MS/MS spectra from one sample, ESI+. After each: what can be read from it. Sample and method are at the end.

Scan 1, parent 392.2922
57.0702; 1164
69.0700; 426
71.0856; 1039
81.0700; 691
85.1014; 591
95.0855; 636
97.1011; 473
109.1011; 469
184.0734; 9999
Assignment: Small ions: 95.0855 C7H11+, 85.1014 C6H13+, 81.0700 C6H9+, 71.0856 C5H11+, 57.0702 C4H9+. Formula candidates: C20H43NO4P+ 0.14. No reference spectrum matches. Observed at 14.0 min.

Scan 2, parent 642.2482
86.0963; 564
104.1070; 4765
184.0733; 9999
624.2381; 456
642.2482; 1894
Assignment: Small ions: 104.1070 C5H14NO+, 86.0963 C5H12N+. Possible markers: 104.1070 (choline). Formula candidates: C26H41N3NaO14+ 0.11. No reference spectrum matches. Observed at 14.0 min.

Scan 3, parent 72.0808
53.4092; 230
55.0546; 3176 C4H7+ (loss of NH3)
56.6800; 194
57.0577; 1008
69.9944; 218
72.0808; 9999 C4H10N+ precursor
Assignment: Composition C4H10N+; not identified further. Confidence 1.00. Observed at 14.1 min.

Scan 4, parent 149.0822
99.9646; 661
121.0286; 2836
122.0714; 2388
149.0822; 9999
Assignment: Likely formula C7H8N4 ([M+H]+, ion C7H9N4+). Observed at 14.2 min.

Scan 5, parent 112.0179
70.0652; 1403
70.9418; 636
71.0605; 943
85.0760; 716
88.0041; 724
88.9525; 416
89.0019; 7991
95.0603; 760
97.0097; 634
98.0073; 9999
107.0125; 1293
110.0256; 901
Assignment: No confident formula. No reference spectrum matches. Observed at 14.0 min.

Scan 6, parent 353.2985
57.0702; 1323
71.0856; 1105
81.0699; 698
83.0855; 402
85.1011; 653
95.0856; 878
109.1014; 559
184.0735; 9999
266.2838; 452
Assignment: Small ions: 109.1014 C8H13+, 95.0856 C7H11+, 85.1011 C6H13+, 81.0699 C6H9+, 71.0856 C5H11+, 57.0702 C4H9+. No confident formula. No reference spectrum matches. Observed at 14.1 min.

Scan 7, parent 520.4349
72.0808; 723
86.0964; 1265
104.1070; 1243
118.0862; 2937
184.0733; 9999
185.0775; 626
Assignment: Small ions: 118.0862 C5H12NO2+, 104.1070 C5H14NO+, 86.0964 C5H12N+, 72.0808 C4H10N+. No confident formula. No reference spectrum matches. Observed at 13.9 min.

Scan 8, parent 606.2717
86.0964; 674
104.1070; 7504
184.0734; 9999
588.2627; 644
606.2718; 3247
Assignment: Formula candidates: C25H45NNaO14+ 0.67. If right, neutral C25H45NO14, [M+Na]+. Under C25H45NNaO14+: assigned ions: 588.2627 C25H43NNaO13+, 104.1070 C5H14NO+, 86.0964 C5H12N+. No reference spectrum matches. Observed at 14.1 min.

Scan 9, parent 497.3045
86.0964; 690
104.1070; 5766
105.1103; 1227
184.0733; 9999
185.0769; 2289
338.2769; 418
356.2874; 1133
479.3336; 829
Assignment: Small ions: 104.1070 C5H14NO+, 86.0964 C5H12N+. Possible markers: 104.1070 (choline). No confident formula. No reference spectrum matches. Observed at 14.0 min.

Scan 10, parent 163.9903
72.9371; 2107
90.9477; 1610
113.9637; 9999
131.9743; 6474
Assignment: Reads as inorganic or metal-containing ion. Confidence 0.80. Observed at 14.1 min.

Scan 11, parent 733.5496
86.0964; 753 C5H12N+
104.1070; 680 C5H14NO+
184.0733; 9999 C5H15NO4P+
185.0768; 413
674.4750; 1115 C36H69NO8P+ (loss of C3H9N)
733.5486; 1104 C39H78N2O8P+ precursor
Assignment: Tentative composition C39H78N2O8P+. Confidence 0.60. Observed at 13.9 min.

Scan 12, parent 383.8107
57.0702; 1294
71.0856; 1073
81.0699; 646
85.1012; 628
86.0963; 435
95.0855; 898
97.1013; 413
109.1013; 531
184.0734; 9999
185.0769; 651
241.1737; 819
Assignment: Small ions: 109.1013 C8H13+, 95.0855 C7H11+, 85.1012 C6H13+, 81.0699 C6H9+, 71.0856 C5H11+, 57.0702 C4H9+. No confident formula. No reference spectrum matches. Observed at 14.0 min.

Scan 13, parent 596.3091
86.0964; 1795 C5H12N+
104.1069; 9999 C5H14NO+
146.9815; 1390
184.0733; 4116
280.2644; 472 C18H34NO+
298.2748; 450 C18H36NO2+
377.2662; 2629
501.2588; 8983
537.2352; 3261 C23H44ClNaO8P+ (loss of C3H9N)
596.3081; 2759 C26H53ClNNaO8P+ precursor
Assignment: Tentative composition C26H53ClNNaO8P+. This ion alone may not settle the call. Confidence 0.86. Observed at 14.0 min.

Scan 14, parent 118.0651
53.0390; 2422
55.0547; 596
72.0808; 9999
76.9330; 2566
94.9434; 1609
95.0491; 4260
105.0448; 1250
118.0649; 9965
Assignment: Composition C8H8N+; not identified further. Much of the strong signal is not assigned to this ion. Observed at 13.9 min.

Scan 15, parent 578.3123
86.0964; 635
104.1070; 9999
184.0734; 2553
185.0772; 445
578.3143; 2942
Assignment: Small ions: 104.1070 C5H14NO+, 86.0964 C5H12N+. Possible markers: 104.1070 (choline). No confident formula. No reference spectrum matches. Observed at 13.9 min.

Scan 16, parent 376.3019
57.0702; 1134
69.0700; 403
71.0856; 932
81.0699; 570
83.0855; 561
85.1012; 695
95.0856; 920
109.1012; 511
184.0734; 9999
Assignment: Small ions: 109.1012 C8H13+, 95.0856 C7H11+, 85.1012 C6H13+, 83.0855 C6H11+, 81.0699 C6H9+, 71.0856 C5H11+, 57.0702 C4H9+. No confident formula. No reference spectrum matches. Observed at 14.0 min.

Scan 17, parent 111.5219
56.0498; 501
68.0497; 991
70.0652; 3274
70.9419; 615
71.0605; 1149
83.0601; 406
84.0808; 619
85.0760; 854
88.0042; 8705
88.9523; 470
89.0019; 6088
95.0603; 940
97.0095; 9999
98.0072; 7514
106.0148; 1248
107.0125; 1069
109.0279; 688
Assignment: No confident formula. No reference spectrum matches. Observed at 14.1 min.

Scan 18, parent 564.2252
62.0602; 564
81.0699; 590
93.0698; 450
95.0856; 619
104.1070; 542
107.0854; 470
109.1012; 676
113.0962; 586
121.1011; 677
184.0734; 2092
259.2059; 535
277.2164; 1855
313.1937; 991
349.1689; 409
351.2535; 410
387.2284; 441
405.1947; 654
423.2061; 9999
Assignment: Mass differences fit C2H8NO4P to 423.2061. Small ions: 121.1011 C9H13+, 113.0962 C7H13O+, 109.1012 C8H13+, 104.1070 C5H14NO+, 95.0856 C7H11+, 81.0699 C6H9+, 62.0602 C2H8NO+. No confident formula. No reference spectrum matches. Observed at 13.9 min.

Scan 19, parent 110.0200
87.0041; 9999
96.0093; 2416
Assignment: Likely magnesium adduct ion: MgC2H4N3O+. Confidence 0.92. Observed at 14.0 min.

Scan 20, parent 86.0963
56.0498; 723 C3H6N+ (loss of C2H6)
58.0654; 427 C3H8N+ (loss of C2H4)
69.0699; 286 C5H9+ (loss of NH3)
71.0730; 7148
86.0964; 9999 C5H12N+ precursor
Assignment: Composition C5H12N+; not identified further. A better scan would help confirm this. Confidence 0.98. Observed at 14.0 min.

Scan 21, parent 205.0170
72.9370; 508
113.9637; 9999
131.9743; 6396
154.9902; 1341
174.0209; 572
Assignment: Reads as inorganic or metal-containing ion. Confidence 0.80. Observed at 14.1 min.

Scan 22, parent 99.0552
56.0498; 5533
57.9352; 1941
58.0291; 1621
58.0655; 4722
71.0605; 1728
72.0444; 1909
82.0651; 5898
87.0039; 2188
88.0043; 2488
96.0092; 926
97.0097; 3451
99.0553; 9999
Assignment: Likely formula C4H6N2O ([M+H]+, ion C4H7N2O+). Observed at 14.1 min.

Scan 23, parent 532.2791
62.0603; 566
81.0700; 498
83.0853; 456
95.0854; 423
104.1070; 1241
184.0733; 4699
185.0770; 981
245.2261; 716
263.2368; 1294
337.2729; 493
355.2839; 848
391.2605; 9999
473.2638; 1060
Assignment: Mass differences fit C2H8NO4P to 391.2605. Small ions: 104.1070 C5H14NO+, 62.0603 C2H8NO+. No confident formula. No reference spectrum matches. Observed at 14.0 min.

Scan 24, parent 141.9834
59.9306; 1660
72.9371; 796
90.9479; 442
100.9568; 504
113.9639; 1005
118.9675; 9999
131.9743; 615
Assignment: Reads as inorganic or metal-containing ion. Confidence 0.80. Observed at 14.1 min.

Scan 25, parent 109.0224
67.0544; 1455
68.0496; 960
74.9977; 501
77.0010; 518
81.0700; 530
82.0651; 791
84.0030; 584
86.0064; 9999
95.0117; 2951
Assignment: No confident formula. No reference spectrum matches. Observed at 14.1 min.

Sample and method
Species: Homo sapiens
Material: serum
Method: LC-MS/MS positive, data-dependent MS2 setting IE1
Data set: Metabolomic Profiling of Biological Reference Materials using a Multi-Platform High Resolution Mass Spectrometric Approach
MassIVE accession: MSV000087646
